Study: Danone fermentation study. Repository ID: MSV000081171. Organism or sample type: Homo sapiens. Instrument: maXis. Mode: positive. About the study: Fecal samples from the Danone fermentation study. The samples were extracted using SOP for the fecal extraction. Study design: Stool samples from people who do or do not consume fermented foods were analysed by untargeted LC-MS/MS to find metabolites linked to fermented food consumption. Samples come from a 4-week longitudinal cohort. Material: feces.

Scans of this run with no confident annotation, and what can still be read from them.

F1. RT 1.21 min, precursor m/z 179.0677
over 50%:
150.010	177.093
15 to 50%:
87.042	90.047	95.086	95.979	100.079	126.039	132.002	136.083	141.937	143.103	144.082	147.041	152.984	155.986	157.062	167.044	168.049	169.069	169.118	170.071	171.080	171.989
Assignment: Losses from the precursor: CH4O to 147.041. By mass alone: 95.086 C7H11+. No confident formula. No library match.

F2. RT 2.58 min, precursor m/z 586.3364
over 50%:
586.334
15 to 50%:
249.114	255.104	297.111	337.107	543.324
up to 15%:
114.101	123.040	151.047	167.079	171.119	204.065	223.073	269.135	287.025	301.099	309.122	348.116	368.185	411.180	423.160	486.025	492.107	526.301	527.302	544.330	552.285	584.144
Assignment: No confident formula. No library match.

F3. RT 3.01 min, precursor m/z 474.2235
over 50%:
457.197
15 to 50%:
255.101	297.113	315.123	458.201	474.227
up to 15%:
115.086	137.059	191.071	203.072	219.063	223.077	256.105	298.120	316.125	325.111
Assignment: Losses from the precursor: NH3 to 457.197. Best ion formula, uncertain: C24H32N3O7+. Confidence 0.81.

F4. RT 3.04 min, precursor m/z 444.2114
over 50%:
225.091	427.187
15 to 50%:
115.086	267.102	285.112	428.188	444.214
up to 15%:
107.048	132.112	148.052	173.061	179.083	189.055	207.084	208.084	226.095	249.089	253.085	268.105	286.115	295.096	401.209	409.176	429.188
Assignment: Best ion formula, uncertain: C23H30N3O6+. Confidence 0.84.

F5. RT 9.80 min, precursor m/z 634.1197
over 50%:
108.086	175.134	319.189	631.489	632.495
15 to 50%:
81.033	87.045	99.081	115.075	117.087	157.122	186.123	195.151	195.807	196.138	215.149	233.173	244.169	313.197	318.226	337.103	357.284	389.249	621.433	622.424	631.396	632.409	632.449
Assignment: By mass alone: 99.081 C6H11O+, 87.045 C4H7O2+. No confident formula. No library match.
